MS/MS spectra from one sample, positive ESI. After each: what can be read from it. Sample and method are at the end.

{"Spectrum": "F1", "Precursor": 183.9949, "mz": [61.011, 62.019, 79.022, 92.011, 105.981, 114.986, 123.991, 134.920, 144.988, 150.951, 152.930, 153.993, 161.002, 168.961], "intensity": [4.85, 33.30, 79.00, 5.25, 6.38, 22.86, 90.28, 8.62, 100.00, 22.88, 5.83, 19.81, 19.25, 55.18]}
Likely inorganic or metal-containing ion. tR 104 s.

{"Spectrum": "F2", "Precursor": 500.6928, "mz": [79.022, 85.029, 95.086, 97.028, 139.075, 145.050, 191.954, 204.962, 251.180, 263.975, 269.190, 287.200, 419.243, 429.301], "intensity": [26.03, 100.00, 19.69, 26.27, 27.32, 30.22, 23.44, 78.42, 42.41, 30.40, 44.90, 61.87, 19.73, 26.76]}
Low-mass fragments fit 95.086 C7H11+, 85.029 C4H5O2+. tR 109 s.

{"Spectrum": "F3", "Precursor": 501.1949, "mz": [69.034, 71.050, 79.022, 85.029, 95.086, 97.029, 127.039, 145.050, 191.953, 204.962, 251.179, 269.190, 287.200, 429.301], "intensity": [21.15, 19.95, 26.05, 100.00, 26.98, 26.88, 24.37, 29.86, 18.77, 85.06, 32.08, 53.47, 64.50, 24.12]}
Low-mass fragments fit 95.086 C7H11+, 85.029 C4H5O2+. tR 110 s.

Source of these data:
Acquired on: LTQ Orbitrap
Preparation in this study: Purified compounds analysed on an LTQ Orbitrap in positive mode.
Method: LTQ Orbitrap, positive mode
Run type: standard
Material: purified plant natural compounds
Study: MSMS-Chooser-[PF077-STDS-01]
